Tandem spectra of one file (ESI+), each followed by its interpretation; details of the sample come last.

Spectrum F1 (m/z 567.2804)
strong (>30%): 487.2699 [C28H39O7+ loss of CH4O4] 427.2482 [C26H35O5+ loss of C3H8O6] 301.2162 [C20H29O2+] 255.2109 [C19H27+] 161.1324 [C12H17+] 159.1169 [C12H15+] 119.0859 [C9H11+] 105.0704 [C8H9+] 81.0706 [C6H9+]
medium (5-30%): 531.2604 [C29H39O9+ loss of 2 H2O] 409.2384 [C26H33O4+ loss of C3H10O7] 199.1480 [C15H19+] 173.1324 [C13H17+] 171.1167 [C13H15+] 147.1173 [C11H15+] 145.1015 [C11H13+] 133.1015 [C10H13+] 121.1015 [C9H13+] 107.0860 [C8H11+] 95.0862 [C7H11+] 93.0705 [C7H9+] 79.0551 [C6H7+]
Result: Likely formula C29H42O11 ([M+H]+, ion C29H43O11+). (p = 0.87). Collision energy 27.5.

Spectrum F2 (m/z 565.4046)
strong (>30%): 565.4045 [C40H53O2+ precursor] 233.1535 [C15H21O2+] 197.1327 [C15H17+] 175.1485 [C13H19+] 171.1170 [C13H15+] 169.1013 [C13H13+] 159.1170 [C12H15+] 157.1013 [C12H13+] 145.1013 [C11H13+] 143.0857 [C11H11+] 135.1169 [C10H15+] 133.1014 [C10H13+] 131.0859 [C10H11+] 121.1015 [C9H13+] 119.0858 [C9H11+] 109.1017 [C8H13+] 107.0860 [C8H11+] 105.0704 [C8H9+] 95.0861 [C7H11+] 93.0705 [C7H9+] 91.0549 [C7H7+] 81.0706 [C6H9+]
Result: [M+H]+ of C40H52O2; a weak lead is CC(C#CC1=C(C)CC(O)CC1(C)C)=CC=CC(C)=CC=CC=C(C)C=CC=C(C)C#CC1C(C)=CC(O)CC1(C)C or something close to it. (p = 0.51). Collision energy 27.5.
Structure candidates, most likely first: violaxanthin, CC(C=CC=C(C)C=CC12OC1(C)CC(O)CC2(C)C)=CC=CC=C(C)C=CC=C(C)C=CC12OC1(C)CC(O)CC2(C)C as [M+H-2H2O]+: 0.05; CC(C#CC1=C(C)CC(O)CC1(C)C)=CC=CC(C)=CC=CC=C(C)C=CC=C(C)C#CC1C(C)=CC(O)CC1(C)C as [M+H]+: 0.05; not listed: 0.90

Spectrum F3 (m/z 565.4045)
strong (>30%): 565.4046 [C40H53O2+ precursor] 157.1014 [C12H13+] 145.1012 [C11H13+] 133.1014 [C10H13+] 121.1015 [C9H13+] 119.0859 [C9H11+] 105.0704 [C8H9+] 93.0705 [C7H9+]
medium (5-30%): 547.3951 [C40H51O+ loss of H2O] 221.1544 [C14H21O2+] 209.1326 [C16H17+] 195.1178 [C15H15+] 173.1325 [C13H17+] 171.1174 [C13H15+] 159.1169 [C12H15+] 143.0856 [C11H11+] 131.0857 [C10H11+] 107.0860 [C8H11+] 95.0860 [C7H11+] 91.0549 [C7H7+] 81.0707 [C6H9+] 79.0549 [C6H7+]
Result: [M+H]+ of C40H52O2; a weak lead is CC(C#CC1=C(C)CC(O)CC1(C)C)=CC=CC(C)=CC=CC=C(C)C=CC=C(C)C#CC1C(C)=CC(O)CC1(C)C or something close to it. Likely class: Prenol lipids. (p = 0.51). Collision energy 27.5.
Structure candidates, most likely first: violaxanthin, CC(C=CC=C(C)C=CC12OC1(C)CC(O)CC2(C)C)=CC=CC=C(C)C=CC=C(C)C=CC12OC1(C)CC(O)CC2(C)C as [M+H-2H2O]+: 0.05; CC(C#CC1=C(C)CC(O)CC1(C)C)=CC=CC(C)=CC=CC=C(C)C=CC=C(C)C#CC1C(C)=CC(O)CC1(C)C as [M+H]+: 0.05; not listed: 0.90

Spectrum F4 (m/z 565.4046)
strong (>30%): 565.4053 [C40H53O2+ precursor] 233.1535 [C15H21O2+] 169.1014 [C13H13+] 157.1014 [C12H13+] 145.1013 [C11H13+] 143.0857 [C11H11+] 135.1170 [C10H15+] 133.1014 [C10H13+] 131.0856 [C10H11+] 121.1014 [C9H13+] 119.0859 [C9H11+] 109.1016 [C8H13+] 107.0859 [C8H11+] 105.0703 [C8H9+] 95.0862 [C7H11+] 93.0705 [C7H9+] 91.0549 [C7H7+] 81.0706 [C6H9+] 67.0551 [C5H7+]
medium (5-30%): 209.1331 [C16H17+] 197.1328 [C15H17+] 175.1484 [C13H19+]
Result: [M+H]+ of C40H52O2; a weak lead is CC(C#CC1=C(C)CC(O)CC1(C)C)=CC=CC(C)=CC=CC=C(C)C=CC=C(C)C#CC1C(C)=CC(O)CC1(C)C or something close to it. (p = 0.51). Collision energy 27.5.
Structure candidates, most likely first: violaxanthin, CC(C=CC=C(C)C=CC12OC1(C)CC(O)CC2(C)C)=CC=CC=C(C)C=CC=C(C)C=CC12OC1(C)CC(O)CC2(C)C as [M+H-2H2O]+: 0.05; CC(C#CC1=C(C)CC(O)CC1(C)C)=CC=CC(C)=CC=CC=C(C)C=CC=C(C)C#CC1C(C)=CC(O)CC1(C)C as [M+H]+: 0.05; not listed: 0.90

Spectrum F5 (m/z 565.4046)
strong (>30%): 565.4037 [C40H53O2+ precursor] 233.1539 [C15H21O2+] 171.1169 [C13H15+] 169.1016 [C13H13+] 167.1071 [C10H15O2+] 157.1013 [C12H13+] 145.1014 [C11H13+] 143.0859 [C11H11+] 135.1172 [C10H15+] 133.1013 [C10H13+] 131.0859 [C10H11+] 121.1015 [C9H13+] 119.0858 [C9H11+] 109.1016 [C8H13+] 107.0860 [C8H11+] 105.0704 [C8H9+] 95.0861 [C7H11+] 93.0705 [C7H9+] 91.0548 [C7H7+] 81.0706 [C6H9+] 69.0708 [C5H9+] 67.0551 [C5H7+]
Result: [M+H]+ of C40H52O2; a weak lead is CC(C#CC1=C(C)CC(O)CC1(C)C)=CC=CC(C)=CC=CC=C(C)C=CC=C(C)C#CC1C(C)=CC(O)CC1(C)C or something close to it. (p = 0.51). Collision energy 27.5.
Structure candidates, most likely first: violaxanthin, CC(C=CC=C(C)C=CC12OC1(C)CC(O)CC2(C)C)=CC=CC=C(C)C=CC=C(C)C=CC12OC1(C)CC(O)CC2(C)C as [M+H-2H2O]+: 0.05; CC(C#CC1=C(C)CC(O)CC1(C)C)=CC=CC(C)=CC=CC=C(C)C=CC=C(C)C#CC1C(C)=CC(O)CC1(C)C as [M+H]+: 0.05; not listed: 0.90

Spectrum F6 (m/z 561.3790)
strong (>30%): 543.3687 [C33H51O6+ loss of H2O] 335.2583 [C21H35O3+] 283.1548 [C15H23O5+] 227.1281 [C12H19O4+] 163.1119 [C11H15O+] 145.1014 [C11H13+] 135.1171 [C10H15+] 121.1016 [C9H13+] 107.0860 [C8H11+] 95.0862 [C7H11+] 93.0705 [C7H9+] 91.0549 [C7H7+] 81.0707 [C6H9+] 79.0550 [C6H7+] 67.0551 [C5H7+]
medium (5-30%): 561.3813 [C33H53O7+ precursor] 261.2224 [C18H29O+] 119.0859 [C9H11+] 117.0703 [C9H9+] 109.1017 [C8H13+] 105.0705 [C8H9+] 55.0552 [C4H7+]
Result: Likely formula C33H52O7 ([M+H]+, ion C33H53O7+). (p = 0.76). Collision energy 27.5.

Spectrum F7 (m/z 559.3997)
strong (>30%): 233.1175 [C14H17O3+] 97.0654 [C6H9O+]
medium (5-30%): 295.1546 [C16H23O5+] 277.1438 [C16H21O4+] 191.0705 [C11H11O3+] 181.0862 [C10H13O3+] 179.0705 [C10H11O3+] 177.0912 [C11H13O2+] 153.0548 [C8H9O3+] 149.0600 [C9H9O2+] 121.1015 [C9H13+] 121.0652 [C8H9O+] 97.1017 [C7H13+] 95.0862 [C7H11+] 93.0706 [C7H9+] 91.0549 [C7H7+] 83.0863 [C6H11+] 81.0707 [C6H9+] 79.0550 [C6H7+] 69.0708 [C5H9+] 67.0552 [C5H7+] 55.0552 [C4H7+]
Result: Best ion formula, uncertain: C34H55O6+. (p = 0.88). Collision energy 27.5.

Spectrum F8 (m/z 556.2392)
strong (>30%): 163.0754 [C10H11O2+] 161.0600 [C10H9O2+] 137.0598 [C8H9O2+] 131.0494 [C9H7O+] 119.0495 [C8H7O+] 103.0548 [C8H7+]
medium (5-30%): 341.1367 323.1282 311.1283 205.0860 [C12H13O3+] 189.0910 [C12H13O2+] 187.0758 [C12H11O2+] 179.0705 [C10H11O3+] 175.0756 [C11H11O2+] 162.0675 151.0760 [C9H11O2+] 147.0439 [C9H7O2+] 133.0647 [C9H9O+] 133.0287 [C8H5O2+] 109.0651 [C7H9O+] 105.0704 [C8H9+] 91.0548 [C7H7+]
Result: [M+NH4]+ of C26H34O12; a weak lead is COc1cc(C(OC2OC(CO)C(O)C(O)C2O)C(CO)Oc2ccc(C=CCO)cc2OC)ccc1O or something close to it. (p = 0.53). Collision energy 27.5.
Structure candidates for C26H34O12 [M+NH4]+, most likely first: Citrusin A, COc1cc(C=CCO)ccc1OC(CO)C(O)c1ccc(OC2OC(CO)C(O)C(O)C2O)c(OC)c1: 0.30; COc1ccc(C(OC2OC(CO)C(O)C(O)C2O)C(CO)Oc2ccc(C=CCO)cc2OC)cc1O: 0.13; COc1cc(C(OC2OC(CO)C(O)C(O)C2O)C(CO)Oc2ccc(C=CCO)cc2OC)ccc1O: 0.11; COc1cc(C(O)C(CO)Oc2ccc(C=CCOC3OC(CO)C(O)C(O)C3O)cc2OC)ccc1O: 0.07; COc1cc(C(O)C(COC2OC(CO)C(O)C(O)C2O)Oc2ccc(C=CCO)cc2OC)ccc1O: 0.07; not listed: 0.32

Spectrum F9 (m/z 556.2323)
strong (>30%): 481.2003 [C23H33N2O7S+ loss of C2H5NO2] 409.1797 [C20H29N2O5S+ loss of C5H9NO4] 263.1103 [C15H19O2S+] 130.0501 [C5H8NO3+] 127.1120 [C8H15O+] 84.0451 [C4H6NO+]
medium (5-30%): 427.1901 [C20H31N2O6S+ loss of C5H7NO3] 307.1363 [C17H23O3S+] 281.1205 231.1385 [C15H19O2+] 230.1302 [C13H16N3O+] 209.0633 [C11H13O2S+] 207.0476 [C11H11O2S+] 195.0475 [C10H11O2S+] 183.0477 [C9H11O2S+] 177.0331 169.0320 [C8H9O2S+] 161.0598 [C10H9O2+] 129.0658 [C5H9N2O2+] 112.0396 [C5H6NO2+] 71.0500 [C4H7O+] 55.0187 [C3H3O+]
Result: Best ion formula, uncertain: C25H38N3O9S+. (p = 0.60). Collision energy 27.5.

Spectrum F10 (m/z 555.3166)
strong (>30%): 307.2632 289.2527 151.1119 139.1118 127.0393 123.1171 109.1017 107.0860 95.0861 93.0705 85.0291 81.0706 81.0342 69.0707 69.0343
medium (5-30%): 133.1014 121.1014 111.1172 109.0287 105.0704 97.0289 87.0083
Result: Low-mass fragments fit 151.1119 C10H15O+, 139.1118 C9H15O+, 133.1014 C10H13+, 127.0393 C6H7O3+, 123.1171 C9H15+, 121.1014 C9H13+, 111.1172 C8H15+, 109.1017 C8H13+, 109.0287 C6H5O2+, 107.0860 C8H11+, 105.0704 C8H9+, 97.0289 C5H5O2+, 95.0861 C7H11+, 93.0705 C7H9+, 87.0083 C3H3O3+, 85.0291 C4H5O2+, 81.0706 C6H9+, 81.0342 C5H5O+. Collision energy 27.5.

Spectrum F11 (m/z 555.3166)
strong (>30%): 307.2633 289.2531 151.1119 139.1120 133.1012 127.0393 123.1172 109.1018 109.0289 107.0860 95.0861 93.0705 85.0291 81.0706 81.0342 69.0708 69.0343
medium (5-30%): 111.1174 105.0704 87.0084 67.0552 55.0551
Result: Low-mass fragments fit 151.1119 C10H15O+, 139.1120 C9H15O+, 133.1012 C10H13+, 127.0393 C6H7O3+, 123.1172 C9H15+, 111.1174 C8H15+, 109.1018 C8H13+, 109.0289 C6H5O2+, 107.0860 C8H11+, 105.0704 C8H9+, 95.0861 C7H11+, 93.0705 C7H9+, 87.0084 C3H3O3+, 85.0291 C4H5O2+, 81.0706 C6H9+, 81.0342 C5H5O+. Collision energy 27.5.

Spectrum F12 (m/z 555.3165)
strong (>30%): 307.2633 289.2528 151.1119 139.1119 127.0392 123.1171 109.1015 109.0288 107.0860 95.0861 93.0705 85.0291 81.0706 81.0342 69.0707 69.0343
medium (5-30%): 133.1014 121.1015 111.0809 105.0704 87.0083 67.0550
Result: Low-mass fragments fit 151.1119 C10H15O+, 139.1119 C9H15O+, 133.1014 C10H13+, 127.0392 C6H7O3+, 123.1171 C9H15+, 121.1015 C9H13+, 111.0809 C7H11O+, 109.1015 C8H13+, 109.0288 C6H5O2+, 107.0860 C8H11+, 105.0704 C8H9+, 95.0861 C7H11+, 93.0705 C7H9+, 87.0083 C3H3O3+, 85.0291 C4H5O2+, 81.0706 C6H9+, 81.0342 C5H5O+. Collision energy 27.5.

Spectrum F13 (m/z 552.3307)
strong (>30%): 184.0736 [C5H15NO4P+] 104.1075 [C5H14NO+] 86.0971 [C5H12N+]
medium (5-30%): 552.3369 [C26H51NO9P+ precursor] 534.3201 [C26H49NO8P+ loss of H2O] 125.0002 [C2H6O4P+] 71.0738 60.0817 [C3H10N+]
weak (<5%): 516.3082 452.2415 [C20H39NO8P+ loss of C6H12O] 98.9847 [H4O4P+] 81.0705 67.0551
Result: Tentatively the lipid LPC 18:2;O2 (C26H50NO9P, [M+H]+). (p = 0.90). Collision energy 27.5.

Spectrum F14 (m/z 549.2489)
strong (>30%): 301.1071 [C17H17O5+] 181.0496 [C9H9O4+]
medium (5-30%): 299.0913 271.0967 [C16H15O4+] 243.1018 [C15H15O3+] 166.0263 [C8H6O4+•] 147.0442 [C9H7O2+] 120.0209 [C7H4O2+•] 119.0496 [C8H7O+] 107.0496 [C7H7O+]
weak (<5%): 531.2363 240.0782 193.0857 184.0368 148.0153 138.0313 127.1123 92.0263 91.0550
Result: Likely formula C32H36O8 ([M+H]+, ion C32H37O8+). (p = 0.71). Collision energy 27.5.

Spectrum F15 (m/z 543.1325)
strong (>30%): 543.1324 [C21H28NaO15+ precursor]
medium (5-30%): 381.0795 [C15H18NaO10+ loss of C6H10O5] 156.0422 [C7H8O4+•]
weak (<5%): 363.0703 [C15H16NaO9+ loss of C6H12O6] 316.9281 264.8391 261.1012 248.8969 230.8864 226.9726 219.0888 201.0802 200.0778 180.9303 164.9354 158.0407 114.8935 112.8962 102.0750 96.9282 94.9302 74.0969
Result: Best ion formula, uncertain: C21H28NaO15+. (p = 0.78). Collision energy 27.5.

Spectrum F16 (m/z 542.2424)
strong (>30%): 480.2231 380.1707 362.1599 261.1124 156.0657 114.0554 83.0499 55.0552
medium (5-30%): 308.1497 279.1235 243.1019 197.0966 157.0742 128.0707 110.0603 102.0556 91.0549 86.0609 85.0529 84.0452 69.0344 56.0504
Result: Low-mass fragments fit 156.0657 C7H10NO3+, 128.0707 C6H10NO2+, 114.0554 C5H8NO2+, 110.0603 C6H8NO+, 102.0556 C4H8NO2+, 91.0549 C7H7+, 84.0452 C4H6NO+. Collision energy 27.5.

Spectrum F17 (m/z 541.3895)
strong (>30%): 541.3908 [C34H53O5+ precursor] 147.1170 [C11H15+] 119.0859 [C9H11+] 107.0861 [C8H11+] 105.0704 [C8H9+] 95.0862 [C7H11+] 93.0705 [C7H9+] 91.0549 [C7H7+] 81.0706 [C6H9+] 79.0550 [C6H7+] 67.0551 [C5H7+]
medium (5-30%): 207.1383 [C13H19O2+] 171.1171 [C13H15+] 145.1013 [C11H13+] 133.1013 [C10H13+] 131.0858 [C10H11+] 129.0702 [C10H9+] 121.1015 [C9H13+] 117.0703 [C9H9+] 95.0497 [C6H7O+] 69.0707 [C5H9+] 55.0552 [C4H7+]
Result: Best ion formula, uncertain: C34H53O5+. Collision energy 27.5.

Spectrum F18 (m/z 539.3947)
strong (>30%): 521.3842 [C31H53O6+ loss of H2O] 313.2738 [C19H37O3+] 283.1543 [C15H23O5+] 227.1280 [C12H19O4+] 163.1119 [C11H15O+] 135.1169 [C10H15+] 95.0861 [C7H11+] 93.0705 [C7H9+] 57.0708 [C4H9+]
medium (5-30%): 145.1013 [C11H13+] 119.0859 [C9H11+] 109.1017 [C8H13+] 107.0860 [C8H11+] 91.0548 [C7H7+] 85.1018 [C6H13+] 83.0863 [C6H11+] 81.0706 [C6H9+] 79.0550 [C6H7+] 71.0863 [C5H11+] 69.0707 [C5H9+] 67.0551 [C5H7+] 55.0551 [C4H7+]
Result: Best ion formula, uncertain: C31H55O7+. Collision energy 27.5.

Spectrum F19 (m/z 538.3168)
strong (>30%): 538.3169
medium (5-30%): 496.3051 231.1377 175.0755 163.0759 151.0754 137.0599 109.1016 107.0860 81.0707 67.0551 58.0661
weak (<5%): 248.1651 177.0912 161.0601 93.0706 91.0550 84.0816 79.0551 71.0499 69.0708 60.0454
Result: Tentative formulas, best first: C32H44NO6+ 0.50. If C32H44NO6+: fragments: 248.1651 C15H22NO2+, 231.1377 C15H19O2+, 177.0912 C11H13O2+, 175.0755 C11H11O2+, 163.0759 C10H11O2+, 161.0601 C10H9O2+, 151.0754 C9H11O2+, 137.0599 C8H9O2+, 109.1016 C8H13+, 107.0860 C8H11+, 93.0706 C7H9+, 91.0550 C7H7+, 84.0816 C5H10N+, 81.0707 C6H9+, 79.0551 C6H7+, 71.0499 C4H7O+, 69.0708 C5H9+, 67.0551 C5H7+, 60.0454 C2H6NO+, 58.0661 C3H8N+. Collision energy 27.5.

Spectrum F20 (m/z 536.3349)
strong (>30%): 184.0735 [C5H15NO4P+]
medium (5-30%): 345.0970 315.0498 125.0001 [C2H6O4P+] 104.1075 [C5H14NO+] 86.0971 [C5H12N+] 60.0816 [C3H10N+]
weak (<5%): 518.3242 [C26H49NO7P+ loss of H2O] 135.0441 98.9846 71.0738
Result: Likely formula C26H50NO8P ([M+H]+, ion C26H51NO8P+). (p = 0.96). Collision energy 27.5.

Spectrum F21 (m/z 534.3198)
strong (>30%): 534.3198 [C26H49NO8P+ precursor] 184.0735 [C5H15NO4P+] 104.1075 [C5H14NO+] 86.0971 [C5H12N+]
medium (5-30%): 516.3095 [C26H47NO7P+ loss of H2O] 125.0001 [C2H6O4P+] 71.0738 60.0817 [C3H10N+]
weak (<5%): 98.9848
Result: Probably PC 18:2, C26H48NO8P, as [M+H]+. (p = 0.71). Collision energy 27.5.

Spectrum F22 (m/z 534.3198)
strong (>30%): 184.0736 [C5H15NO4P+] 125.0002 [C2H6O4P+] 104.1075 [C5H14NO+] 86.0971 [C5H12N+]
medium (5-30%): 516.3091 [C26H47NO7P+ loss of H2O] 498.2984 [C26H45NO6P+ loss of 2 H2O] 71.0738 60.0817 [C3H10N+]
weak (<5%): 98.9848 [H4O4P+] 93.0705 79.0550 67.0551
Result: Probably PC 18:2, C26H48NO8P, as [M+H]+. (p = 0.76). Collision energy 27.5.

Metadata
Organism listed for the study: Helianthus annuus
Instrument: Q Exactive
Data set: Reference metabolome of Helianthus annuus, several tissues, redundant spectra removed
